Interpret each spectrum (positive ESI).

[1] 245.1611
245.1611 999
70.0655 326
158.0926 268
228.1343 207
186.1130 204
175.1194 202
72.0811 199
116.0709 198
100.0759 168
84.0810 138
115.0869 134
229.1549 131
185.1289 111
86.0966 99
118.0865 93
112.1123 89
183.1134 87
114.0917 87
[M+H]+ of C10H20N4O3; a weak lead is C4:0 N-Acyl Arginine, CCCC(=O)NC(CCCNC(=N)N)C(=O)O or something close to it. This structure is predicted, not taken from a compound database. RT 0.4 min.
Fragment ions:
  245.1611: C10H21N4O3+ (precursor)
  228.1343: C10H18N3O3+
  186.1130: C9H16NO3+
  185.1289: C9H17N2O2+
  183.1134: C9H15N2O2+
  175.1194: C6H15N4O2+
  158.0926: C6H12N3O2+
  118.0865: C5H12NO2+
  116.0709: C5H10NO2+
  115.0869: C5H11N2O+
  114.0917: C6H12NO+
  112.1123: C7H14N+
  100.0759: C5H10NO+
  86.0966: C5H12N+
  84.0810: C5H10N+
  72.0811: C4H10N+
  70.0655: C4H8N+
Ranked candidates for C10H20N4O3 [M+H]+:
  C4:0 N-Acyl Arginine, CCCC(=O)NC(CCCNC(=N)N)C(=O)O (in silico), p=0.75
  other, p=0.25

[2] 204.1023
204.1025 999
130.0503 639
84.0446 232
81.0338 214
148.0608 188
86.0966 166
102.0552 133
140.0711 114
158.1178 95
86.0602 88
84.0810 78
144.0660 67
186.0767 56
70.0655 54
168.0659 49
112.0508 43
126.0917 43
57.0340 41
Tentative composition C12H14NO2+. A better scan would help confirm this. RT 0.4 min.

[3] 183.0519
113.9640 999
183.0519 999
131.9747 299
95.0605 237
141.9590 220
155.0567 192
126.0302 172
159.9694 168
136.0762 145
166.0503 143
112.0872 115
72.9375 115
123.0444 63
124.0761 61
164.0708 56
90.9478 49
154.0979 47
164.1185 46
Tentative composition C6H7N4O3+. Much of the strong signal is not assigned to this ion. RT 0.4 min.

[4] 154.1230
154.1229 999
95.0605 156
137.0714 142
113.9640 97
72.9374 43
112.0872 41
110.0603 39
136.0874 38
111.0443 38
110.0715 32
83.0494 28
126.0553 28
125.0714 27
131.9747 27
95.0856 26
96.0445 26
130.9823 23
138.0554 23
Tentative composition C9H16NO+. RT 0.4 min.

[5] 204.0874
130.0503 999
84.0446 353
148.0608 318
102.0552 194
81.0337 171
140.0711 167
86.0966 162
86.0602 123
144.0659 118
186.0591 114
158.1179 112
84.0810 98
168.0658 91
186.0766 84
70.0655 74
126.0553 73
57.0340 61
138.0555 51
[M+H]+ of C8H13NO5; a weak lead is 2-(propanoylamino)pentanedioic acid, CCC(=O)NC(CCC(=O)O)C(=O)O or something close to it. RT 0.4 min.
Fragment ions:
  186.0766: C8H12NO4+
  168.0658: C8H10NO3+
  148.0608: C5H10NO4+
  144.0659: C6H10NO3+
  140.0711: C7H10NO2+
  138.0555: C7H8NO2+
  130.0503: C5H8NO3+
  126.0553: C6H8NO2+
  102.0552: C4H8NO2+
  86.0966: C5H12N+
  86.0602: C4H8NO+
  84.0810: C5H10N+
  84.0446: C4H6NO+
  81.0337: C5H5O+
  70.0655: C4H8N+
  57.0340: C3H5O+
Ranked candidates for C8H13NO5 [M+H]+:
  2-(propanoylamino)pentanedioic acid, CCC(=O)NC(CCC(=O)O)C(=O)O, p=0.41
  other, p=0.59

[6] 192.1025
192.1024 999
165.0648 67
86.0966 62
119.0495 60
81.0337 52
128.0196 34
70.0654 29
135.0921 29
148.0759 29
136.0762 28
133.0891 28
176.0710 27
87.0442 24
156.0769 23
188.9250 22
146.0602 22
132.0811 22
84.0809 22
Tentative composition C11H14NO2+. RT 0.4 min.
Fragment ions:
  192.1024: C11H14NO2+ (precursor)
  176.0710: C10H10NO2+
  148.0759: C9H10NO+
  146.0602: C9H8NO+
  136.0762: C8H10NO+
  133.0891: C9H11N+•
  132.0811: C9H10N+
  119.0495: C8H7O+
  87.0442: C4H7O2+
  84.0809: C5H10N+
  81.0337: C5H5O+
  70.0654: C4H8N+

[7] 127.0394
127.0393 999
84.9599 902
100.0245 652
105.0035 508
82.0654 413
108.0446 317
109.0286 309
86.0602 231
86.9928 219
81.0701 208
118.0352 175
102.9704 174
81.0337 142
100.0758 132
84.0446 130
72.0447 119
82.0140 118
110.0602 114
The ion is C6H7O3+. A better scan would help confirm this. Much of the strong signal is not assigned to this ion. RT 0.5 min.

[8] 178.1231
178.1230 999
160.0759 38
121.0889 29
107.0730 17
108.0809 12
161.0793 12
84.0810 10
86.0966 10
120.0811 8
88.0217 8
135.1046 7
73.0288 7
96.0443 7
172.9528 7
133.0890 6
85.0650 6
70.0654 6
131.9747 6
Tentative composition C11H16NO+. RT 0.5 min.
Fragment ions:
  178.1230: C11H16NO+ (precursor)
  135.1046: C9H13N+•
  133.0890: C9H11N+•
  121.0889: C8H11N+•
  120.0811: C8H10N+
  108.0809: C7H10N+
  107.0730: C7H9N+•
  96.0443: C5H6NO+
  86.0966: C5H12N+
  85.0650: C5H9O+
  84.0810: C5H10N+
  70.0654: C4H8N+

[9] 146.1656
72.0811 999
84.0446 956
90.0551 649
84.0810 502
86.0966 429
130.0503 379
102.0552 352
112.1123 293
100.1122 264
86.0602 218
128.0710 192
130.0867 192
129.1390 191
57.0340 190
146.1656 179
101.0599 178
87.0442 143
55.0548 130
Likely spermidine, NCCCCNCCCN (C7H19N3, [M+H]+). Much of the strong signal is not assigned to this ion. RT 0.5 min.

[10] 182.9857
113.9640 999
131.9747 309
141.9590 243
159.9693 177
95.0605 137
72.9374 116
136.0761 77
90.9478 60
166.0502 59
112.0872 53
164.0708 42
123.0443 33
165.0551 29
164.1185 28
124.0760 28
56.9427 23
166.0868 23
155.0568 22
Reads as inorganic or metal-containing ion. RT 0.5 min.

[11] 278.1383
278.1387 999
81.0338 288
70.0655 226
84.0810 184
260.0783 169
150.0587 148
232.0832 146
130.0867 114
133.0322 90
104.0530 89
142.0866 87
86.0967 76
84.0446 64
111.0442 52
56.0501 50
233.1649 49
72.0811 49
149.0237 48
Tentative composition C15H20NO4+. A better scan would help confirm this. RT 0.5 min.
Fragment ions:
  278.1387: C15H20NO4+ (precursor)
  149.0237: C8H5O3+
  142.0866: C7H12NO2+
  130.0867: C6H12NO2+
  111.0442: C6H7O2+
  86.0967: C5H12N+
  84.0810: C5H10N+
  84.0446: C4H6NO+
  81.0338: C5H5O+
  72.0811: C4H10N+
  70.0655: C4H8N+
  56.0501: C3H6N+

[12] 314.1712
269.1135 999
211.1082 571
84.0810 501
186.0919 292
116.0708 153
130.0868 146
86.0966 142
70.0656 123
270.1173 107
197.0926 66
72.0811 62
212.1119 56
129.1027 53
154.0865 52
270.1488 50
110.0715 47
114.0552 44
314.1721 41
Tentative composition C14H24N3O5+. RT 0.5 min.
Fragment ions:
  314.1721: C14H24N3O5+ (precursor)
  269.1135: C12H17N2O5+
  211.1082: C10H15N2O3+
  197.0926: C9H13N2O3+
  186.0919: C12H12NO+
  154.0865: C8H12NO2+
  130.0868: C6H12NO2+
  129.1027: C6H13N2O+
  116.0708: C5H10NO2+
  114.0552: C5H8NO2+
  110.0715: C5H8N3+
  86.0966: C5H12N+
  84.0810: C5H10N+
  72.0811: C4H10N+
  70.0656: C4H8N+

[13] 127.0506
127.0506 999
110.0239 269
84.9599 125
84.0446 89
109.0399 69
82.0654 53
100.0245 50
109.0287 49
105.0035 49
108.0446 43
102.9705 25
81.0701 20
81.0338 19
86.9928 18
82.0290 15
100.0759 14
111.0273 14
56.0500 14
Likely Thymine, Cc1cnc(O)nc1O (C5H6N2O2, [M+H]+). RT 0.5 min.
Fragment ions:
  127.0506: C5H7N2O2+ (precursor)
  110.0239: C5H4NO2+
  109.0399: C5H5N2O+
  84.0446: C4H6NO+
  82.0290: C4H4NO+
  56.0500: C3H6N+
Ranked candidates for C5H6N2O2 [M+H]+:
  Thymine, Cc1cnc(O)nc1O, p=0.86
  other, p=0.14

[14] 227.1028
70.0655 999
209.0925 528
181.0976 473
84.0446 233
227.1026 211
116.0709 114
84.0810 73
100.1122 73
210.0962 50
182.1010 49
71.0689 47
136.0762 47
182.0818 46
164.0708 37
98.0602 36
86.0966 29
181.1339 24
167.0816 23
Likely Cyclo(Pro-Glu), O=C(O)CCC1NC(=O)C2CCCN2C1=O or a close isomer (C10H14N2O4, [M+H]+). RT 0.5 min.
Fragment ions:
  227.1026: C10H15N2O4+ (precursor)
  209.0925: C10H13N2O3+
  182.0818: C9H12NO3+
  181.0976: C9H13N2O2+
  136.0762: C8H10NO+
  116.0709: C5H10NO2+
  84.0810: C5H10N+
  84.0446: C4H6NO+
  70.0655: C4H8N+
Ranked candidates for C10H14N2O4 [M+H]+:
  Cyclo(Pro-Glu), O=C(O)CCC1NC(=O)C2CCCN2C1=O, p=0.73
  other, p=0.27

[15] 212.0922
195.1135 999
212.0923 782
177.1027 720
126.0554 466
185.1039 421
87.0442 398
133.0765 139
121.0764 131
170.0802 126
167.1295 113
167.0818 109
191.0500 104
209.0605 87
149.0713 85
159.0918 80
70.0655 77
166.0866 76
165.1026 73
Tentative composition C10H14NO4+. Much of the strong signal is not assigned to this ion. RT 0.5 min.

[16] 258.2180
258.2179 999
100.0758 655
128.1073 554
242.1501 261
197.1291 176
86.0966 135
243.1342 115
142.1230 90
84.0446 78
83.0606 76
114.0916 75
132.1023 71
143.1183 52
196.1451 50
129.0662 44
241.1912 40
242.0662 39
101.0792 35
Likely formula C13H27N3O2 ([M+H]+, ion C13H28N3O2+). RT 0.5 min.
Fragment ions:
  258.2179: C13H28N3O2+ (precursor)
  241.1912: C13H25N2O2+
  196.1451: C10H18N3O+
  143.1183: C7H15N2O+
  142.1230: C8H16NO+
  132.1023: C6H14NO2+
  129.0662: C5H9N2O2+
  128.1073: C7H14NO+
  114.0916: C6H12NO+
  100.0758: C5H10NO+
  86.0966: C5H12N+
  84.0446: C4H6NO+
  83.0606: C4H7N2+
Ranked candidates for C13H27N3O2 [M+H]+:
  CCCC(=O)NCCCCNCCCNC(C)=O (in silico), p=0.12
  CCCC(=O)NCCCNCCCCNC(C)=O (in silico), p=0.05
  other, p=0.83

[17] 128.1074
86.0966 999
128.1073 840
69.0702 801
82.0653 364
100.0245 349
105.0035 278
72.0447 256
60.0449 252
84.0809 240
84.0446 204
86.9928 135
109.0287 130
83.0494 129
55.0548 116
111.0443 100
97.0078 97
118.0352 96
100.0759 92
Tentative composition C7H14NO+. RT 0.5 min.
Fragment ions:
  128.1073: C7H14NO+ (precursor)
  100.0759: C5H10NO+
  86.0966: C5H12N+
  84.0809: C5H10N+
  84.0446: C4H6NO+
  83.0494: C5H7O+
  82.0653: C5H8N+
  72.0447: C3H6NO+
  69.0702: C5H9+
  60.0449: C2H6NO+
  55.0548: C4H7+

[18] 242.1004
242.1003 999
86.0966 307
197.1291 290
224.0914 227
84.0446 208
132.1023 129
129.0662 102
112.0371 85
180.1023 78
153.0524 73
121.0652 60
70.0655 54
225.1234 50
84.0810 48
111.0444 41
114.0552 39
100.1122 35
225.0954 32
[M+Na]+ of C9H17NO5; best candidate, uncertain: pantothenic acid, CC(C)(CO)C(O)C(=O)NCCC(=O)O. RT 0.6 min.
Fragment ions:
  242.1003: C9H17NNaO5+ (precursor)
  153.0524: C6H10NaO3+
  132.1023: C6H14NO2+
  121.0652: C8H9O+
  114.0552: C5H8NO2+
  112.0371: C3H7NNaO2+
  111.0444: C6H7O2+
  100.1122: C6H14N+
  86.0966: C5H12N+
  84.0810: C5H10N+
  84.0446: C4H6NO+
  70.0655: C4H8N+
Ranked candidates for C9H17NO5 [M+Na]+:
  pantothenic acid, CC(C)(CO)C(O)C(=O)NCCC(=O)O, p=0.58
  other, p=0.42

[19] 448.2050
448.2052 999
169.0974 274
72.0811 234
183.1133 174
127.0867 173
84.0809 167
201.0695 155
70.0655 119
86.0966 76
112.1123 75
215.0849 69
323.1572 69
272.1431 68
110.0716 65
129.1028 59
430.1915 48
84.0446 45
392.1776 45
Low-mass fragments fit 169.0974 C8H13N2O2+, 129.1028 C6H13N2O+, 127.0867 C6H11N2O+, 112.1123 C7H14N+, 110.0716 C5H8N3+, 86.0966 C5H12N+, 84.0809 C5H10N+, 84.0446 C4H6NO+, 72.0811 C4H10N+, 70.0655 C4H8N+. Formula candidates: C26H30N3O2S+ (score 0.14, explains 90%). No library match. RT 0.6 min.

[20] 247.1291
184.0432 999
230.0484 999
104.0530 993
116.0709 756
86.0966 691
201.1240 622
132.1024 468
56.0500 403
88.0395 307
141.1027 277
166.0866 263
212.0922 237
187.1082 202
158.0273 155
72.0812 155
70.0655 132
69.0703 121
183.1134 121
Likely formula C10H18N2O5 ([M+H]+, ion C10H19N2O5+). RT 0.6 min.
Fragment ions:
  212.0922: C10H14NO4+
  201.1240: C9H17N2O3+
  187.1082: C8H15N2O3+
  183.1134: C9H15N2O2+
  166.0866: C9H12NO2+
  141.1027: C7H13N2O+
  132.1024: C6H14NO2+
  116.0709: C5H10NO2+
  88.0395: C3H6NO2+
  86.0966: C5H12N+
  72.0812: C4H10N+
  70.0655: C4H8N+
  69.0703: C5H9+
  56.0500: C3H6N+
Ranked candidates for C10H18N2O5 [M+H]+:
  Asp-Ile, CCC(C)C(NC(=O)C(N)CC(=O)O)C(=O)O, p=0.17
  aspartylleucine, CC(C)CC(NC(=O)C(N)CC(=O)O)C(=O)O, p=0.07
  other, p=0.76

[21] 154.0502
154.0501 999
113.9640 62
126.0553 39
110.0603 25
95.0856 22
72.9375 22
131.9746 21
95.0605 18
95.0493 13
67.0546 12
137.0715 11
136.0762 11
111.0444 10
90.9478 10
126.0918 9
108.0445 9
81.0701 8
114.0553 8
Tentative composition C7H8NO3+. RT 0.6 min.

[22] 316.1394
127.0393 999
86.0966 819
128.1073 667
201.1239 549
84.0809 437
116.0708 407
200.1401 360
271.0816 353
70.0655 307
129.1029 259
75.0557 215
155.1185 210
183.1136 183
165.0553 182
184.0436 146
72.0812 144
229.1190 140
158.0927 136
Tentative composition C14H22NO7+. Another ion of the same compound would help confirm this. RT 0.6 min.
Fragment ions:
  271.0816: C12H15O7+
  165.0553: C9H9O3+
  128.1073: C7H14NO+
  127.0393: C6H7O3+
  116.0708: C5H10NO2+
  86.0966: C5H12N+
  84.0809: C5H10N+
  72.0812: C4H10N+
  70.0655: C4H8N+

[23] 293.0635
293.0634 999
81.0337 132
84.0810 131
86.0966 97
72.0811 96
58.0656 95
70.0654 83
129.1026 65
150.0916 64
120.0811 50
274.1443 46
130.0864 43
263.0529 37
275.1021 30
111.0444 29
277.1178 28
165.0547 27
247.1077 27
Losses from the precursor: CH2O to 263.0529. Low-mass fragments fit 130.0864 C6H12NO2+, 129.1026 C6H13N2O+, 111.0444 C6H7O2+, 86.0966 C5H12N+, 84.0810 C5H10N+, 81.0337 C5H5O+, 72.0811 C4H10N+, 70.0654 C4H8N+, 58.0656 C3H8N+. No formula scored well. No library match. RT 0.6 min.

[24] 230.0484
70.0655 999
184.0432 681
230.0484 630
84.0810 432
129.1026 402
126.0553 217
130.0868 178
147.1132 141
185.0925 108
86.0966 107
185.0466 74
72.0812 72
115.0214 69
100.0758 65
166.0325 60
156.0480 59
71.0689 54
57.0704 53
Likely formula C9H11NO4S ([M+H]+, ion C9H12NO4S+). Likely class: Carboxylic acids and derivatives. RT 0.6 min.
Fragment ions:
  230.0484: C9H12NO4S+ (precursor)
  184.0432: C8H10NO2S+
  166.0325: C8H8NOS+
  156.0480: C7H10NOS+
  130.0868: C6H12NO2+
  126.0553: C6H8NO2+
  115.0214: C5H7OS+
  100.0758: C5H10NO+
  84.0810: C5H10N+
  70.0655: C4H8N+
  57.0704: C4H9+
Ranked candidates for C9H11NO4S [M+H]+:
  CC1=C(C)C(=O)N(C(CS)C(=O)O)C1=O (in silico), p=0.07
  CC1=C(O)C(=O)C2(C)SCC(C(=O)O)N12, p=0.05
  other, p=0.88

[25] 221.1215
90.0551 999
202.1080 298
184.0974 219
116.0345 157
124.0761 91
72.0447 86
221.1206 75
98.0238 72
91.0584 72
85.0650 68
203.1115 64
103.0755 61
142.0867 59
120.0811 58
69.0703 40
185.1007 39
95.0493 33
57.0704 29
Likely pantothenic acid, CC(C)(CO)C(O)C(=O)NCCC(=O)O (C9H17NO5, [M+H]+). What was isolated is the M+1 isotope of that ion. RT 0.6 min.

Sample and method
Sample origin: Homo sapiens
Acquired on: Q Exactive
Preparation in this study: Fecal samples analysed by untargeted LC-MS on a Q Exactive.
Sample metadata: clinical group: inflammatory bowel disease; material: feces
Dataset: IBD Stool Samples Metabolomics
